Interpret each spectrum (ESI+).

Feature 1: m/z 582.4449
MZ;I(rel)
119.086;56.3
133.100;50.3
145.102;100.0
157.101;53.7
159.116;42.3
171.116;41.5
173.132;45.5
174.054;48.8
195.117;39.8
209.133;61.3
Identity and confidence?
Low-mass fragments fit 173.132 C13H17+, 171.116 C13H15+, 159.116 C12H15+, 157.101 C12H13+, 145.102 C11H13+, 133.100 C10H13+, 119.086 C9H11+. tR 10.5 min.

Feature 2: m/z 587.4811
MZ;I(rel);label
146.060;9.2;C9H8NO+
148.038;6.4;C8H6NO2+
162.055;44.4;C9H8NO2+
163.056;5.8;
174.055;100.0;C10H8NO2+
175.058;13.7;
191.081;29.9;C10H11N2O2+
192.085;5.3;
558.016;11.5;
569.466;11.5;C36H61N2O3+
What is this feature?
Ion formula probably C36H63N2O4+. (p = 0.61). tR 10.5 min.
Possible structures for C36H62N2O4 [M+H]+ (probability): CCCCCCCCCCCCCCCCCCCCCCCCCC(=O)NCCC1(O)C(=O)Nc2ccc(O)cc21 (in silico), p=0.13; not listed, p=0.87

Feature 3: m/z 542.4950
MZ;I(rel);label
191.083;5.4;
250.252;13.3;C17H32N+
262.253;100.0;C18H32N+
263.256;23.3;
280.264;17.8;C18H34NO+
281.264;6.5;
Identity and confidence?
Tentatively the lipid Cer 36:4;O2 (C36H65NO3, [M+H-H2O]+). (p = 0.61). tR 10.6 min.

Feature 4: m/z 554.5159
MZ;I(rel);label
256.263;20.8;C16H34NO+
262.253;100.0;C18H32N+
263.254;17.6;
280.264;55.6;C18H34NO+
281.267;11.1;
298.274;47.1;C18H36NO2+
316.285;20.8;C18H38NO3+
518.496;13.1;C34H64NO2+
536.505;63.0;C34H66NO3+
537.507;26.7;
Identity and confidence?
Tentatively the lipid Cer 34:1;O3 (C34H67NO4, [M+H]+). (p = 0.62). tR 10.6 min.

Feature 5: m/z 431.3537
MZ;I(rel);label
151.076;41.0;C9H11O2+
165.055;24.1;C9H9O3+
165.091;59.9;C10H13O2+
167.070;100.0;C9H11O3+
177.092;12.8;
179.069;12.8;C10H11O3+
191.104;10.8;
193.086;22.6;C11H13O3+
207.099;17.4;
431.350;16.1;precursor
Annotation?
Ion formula probably C28H47O3+. A better scan would help confirm this. (p = 0.70). tR 10.6 min.
Possible structures for C28H46O3 [M+H]+ (probability): CC1=C(C)C2=C(CCC(C)(CCCC(C)CCCC(C)CCCC(C)C)O2)C(=O)C1=O, p=0.07; CC(=CCC1=C(O)C(C)=C(C)C(=O)C1=O)CCCC(C)CCCC(C)CCCC(C)C, p=0.04; Cc1c(O)cc2c(c1C)OC(C)(CCCC(C)CCCC(C)CCCC(C)C)CC2=O, p=0.03; not listed, p=0.86

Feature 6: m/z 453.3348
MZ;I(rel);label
187.036;100.0;C9H8NaO3+
188.040;10.1;
453.335;13.0;precursor
What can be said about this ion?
Ion formula probably C28H46NaO3+. (p = 0.58). tR 10.7 min.
Possible structures for C28H46O3 [M+Na]+ (probability): Cc1c(O)cc2c(c1C=O)OC(C)(CCCC(C)CCCC(C)CCCC(C)C)CC2, p=0.11; Cc1cc(O)c(C=O)c2c1OC(C)(CCCC(C)CCCC(C)CCCC(C)C)CC2, p=0.10; CC(=O)c1c(O)ccc2c1OC(C)(CCCC(C)CCCC(C)CCCC(C)C)CC2, p=0.06; CC(=O)c1cc2c(cc1O)OC(C)(CCCC(C)CCCC(C)CCCC(C)C)CC2, p=0.04; not listed, p=0.69

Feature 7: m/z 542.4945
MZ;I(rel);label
191.082;4.2;
250.254;10.0;C17H32N+
262.252;100.0;C18H32N+
263.257;21.0;
280.264;25.1;C18H34NO+
281.268;4.3;
Best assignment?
Tentatively the lipid Cer 36:4;O2 (C36H65NO3, [M+H-H2O]+). (p = 0.61). tR 10.7 min.

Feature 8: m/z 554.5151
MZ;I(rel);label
125.081;4.6;
250.253;11.8;C17H32N+
256.264;5.1;C16H34NO+
262.254;100.0;C18H32N+
263.256;24.4;
272.259;5.3;C16H34NO2+
280.264;27.8;C18H34NO+
298.271;9.0;C18H36NO2+
536.508;9.6;
551.635;16.6;
Which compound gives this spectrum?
Tentatively the lipid Cer 34:1;O3 (C34H67NO4, [M+H]+). (p = 0.60). tR 10.7 min.

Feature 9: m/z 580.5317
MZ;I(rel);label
262.253;70.9;C18H32N+
263.254;13.6;
280.263;74.1;C18H34NO+
281.266;12.9;
298.274;73.7;C18H36NO2+
316.285;36.0;C18H38NO3+
544.511;21.6;C36H66NO2+
562.521;100.0;C36H68NO3+
563.523;43.9;
580.532;16.9;precursor
Best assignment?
Tentatively the lipid Cer 36:2;O3 (C36H69NO4, [M+H]+). (p = 0.51). tR 10.7 min.

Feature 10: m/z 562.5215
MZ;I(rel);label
121.101;11.2;C9H13+
135.116;8.4;C10H15+
264.269;28.0;C18H34N+
282.280;78.6;C18H36NO+
283.282;14.7;
300.287;14.8;C18H38NO2+
526.503;9.7;
544.511;100.0;C36H66NO2+
545.515;49.2;
562.521;8.4;precursor
Identity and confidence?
Tentatively the lipid Cer 36:3;O2 (C36H67NO3, [M+H]+). (p = 0.55). tR 10.8 min.

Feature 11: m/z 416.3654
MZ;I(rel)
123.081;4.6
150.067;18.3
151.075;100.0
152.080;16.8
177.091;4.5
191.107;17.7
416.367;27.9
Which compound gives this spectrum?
Ranked ion formulas (unconfirmed): C26H46N3O+ (score 0.08, explains 57%); C24H51NO2P+ (score 0.08, explains 83%). tR 10.8 min.

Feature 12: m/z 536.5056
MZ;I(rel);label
250.252;7.9;C17H32N+
262.253;100.0;C18H32N+
263.255;20.0;
280.263;18.1;C18H34NO+
What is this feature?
Tentatively the lipid Cer 34:2;O2 (C34H65NO3, [M+H]+). (p = 0.54). tR 10.9 min.

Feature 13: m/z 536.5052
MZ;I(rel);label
250.254;9.2;C17H32N+
262.253;100.0;C18H32N+
263.257;20.6;
280.264;18.9;C18H34NO+
281.268;4.1;
What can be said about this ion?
Tentatively the lipid Cer 34:2;O2 (C34H65NO3, [M+H]+). (p = 0.54). tR 11.0 min.

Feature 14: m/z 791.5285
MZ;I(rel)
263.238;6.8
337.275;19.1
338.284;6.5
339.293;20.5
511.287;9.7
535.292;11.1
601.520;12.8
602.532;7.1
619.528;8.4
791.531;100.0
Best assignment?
Not annotated. tR 11.0 min.

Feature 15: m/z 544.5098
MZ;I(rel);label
94.065;4.8;C6H8N+
250.249;9.5;
262.253;100.0;C18H32N+
263.255;24.1;
280.262;16.5;C18H34NO+
281.264;7.9;
544.508;7.0;precursor
What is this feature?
Tentatively the lipid Cer 36:3;O2 (C36H67NO3, [M+H-H2O]+). (p = 0.60). tR 11.0 min.

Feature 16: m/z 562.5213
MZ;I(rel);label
250.253;9.0;C17H32N+
262.253;100.0;C18H32N+
263.256;22.3;
280.264;19.5;C18H34NO+
544.509;4.2;C36H66NO2+
559.490;13.7;
What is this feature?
Probably Cer 36:3;O2, C36H67NO3, as [M+H]+. (p = 0.77). tR 11.0 min.

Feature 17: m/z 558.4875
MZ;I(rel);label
160.076;21.8;C10H10NO+
250.253;8.8;C17H32N+
262.253;91.4;C18H32N+
263.256;9.8;
280.263;18.2;C18H34NO+
558.487;100.0;precursor
What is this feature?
C36H64NO3+; most likely C36H63NO3 as [M+H]+. No structure assigned. Class: Fatty Acyls. (p = 0.88). tR 11.0 min.

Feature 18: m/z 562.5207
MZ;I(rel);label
250.253;6.5;C17H32N+
262.253;100.0;C18H32N+
263.256;20.0;
280.265;21.4;C18H34NO+
281.266;5.2;
559.492;6.1;
Annotation?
Probably Cer 36:3;O2, C36H67NO3, as [M+H]+. (p = 0.77). tR 11.0 min.

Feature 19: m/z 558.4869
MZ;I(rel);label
160.075;7.1;C10H10NO+
250.254;7.4;C17H32N+
262.253;100.0;C18H32N+
263.256;7.3;
280.262;19.4;C18H34NO+
544.507;4.1;
558.486;30.0;precursor
Annotation?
C36H64NO3+; most likely C36H63NO3 as [M+H]+. No structure assigned. (p = 0.89). tR 11.0 min.

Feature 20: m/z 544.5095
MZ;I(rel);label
250.254;9.1;C17H32N+
262.253;100.0;C18H32N+
263.255;21.1;
280.264;17.5;C18H34NO+
281.266;4.7;
544.510;4.2;precursor
Which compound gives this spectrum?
Tentatively the lipid Cer 36:3;O2 (C36H67NO3, [M+H-H2O]+). (p = 0.60). tR 11.1 min.

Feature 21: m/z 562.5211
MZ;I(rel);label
250.253;7.1;C17H32N+
262.253;100.0;C18H32N+
263.256;20.2;
280.263;18.9;C18H34NO+
281.267;4.0;
Which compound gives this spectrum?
Probably Cer 36:3;O2, C36H67NO3, as [M+H]+. (p = 0.78). tR 11.1 min.

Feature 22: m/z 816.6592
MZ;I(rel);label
262.253;27.7;C18H32N+
280.264;37.3;C18H34NO+
298.276;18.1;C18H36NO2+
356.354;10.6;C22H46NO2+
618.587;19.7;
636.595;100.0;C40H78NO4+
637.597;52.2;
638.601;12.6;
654.604;61.0;C40H80NO5+
655.608;24.0;
Annotation?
Tentatively the lipid HexCer 40:1;O4 (C46H89NO10, [M+H]+). A better scan would help confirm this. (p = 0.62). tR 11.3 min.

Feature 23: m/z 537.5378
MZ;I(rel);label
281.296;16.6;C18H37N2+
282.280;100.0;C18H36NO+
283.282;17.5;
299.306;21.7;C18H39N2O+
300.310;5.1;
What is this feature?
[M+H]+ of C34H68N2O2; a weak lead is N-[2-(hexadecanoylamino)ethyl]hexadecanamide, CCCCCCCCCCCCCCCC(=O)NCCNC(=O)CCCCCCCCCCCCCCC or something close to it. Class: Fatty Acyls. (p = 0.68). tR 11.9 min.
Possible structures for C34H68N2O2 [M+H]+ (probability): N-[2-(hexadecanoylamino)ethyl]hexadecanamide, CCCCCCCCCCCCCCCC(=O)NCCNC(=O)CCCCCCCCCCCCCCC, p=0.68; not listed, p=0.32

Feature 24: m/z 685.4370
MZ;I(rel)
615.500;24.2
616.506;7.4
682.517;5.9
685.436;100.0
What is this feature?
Ion formula probably C42H63NaO4P+. This ion alone may not settle the call. tR 12.0 min.

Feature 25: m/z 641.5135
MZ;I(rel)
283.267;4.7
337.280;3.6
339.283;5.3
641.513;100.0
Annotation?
Ion formula probably C41H69O5+. A better scan would help confirm this. tR 12.1 min.

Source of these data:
Source given for the study: food metagenome
Acquired on: maXis
Method: dilution 5x
Material: buckwheat uncooked
Title: GFOP - subsets - Qemistree
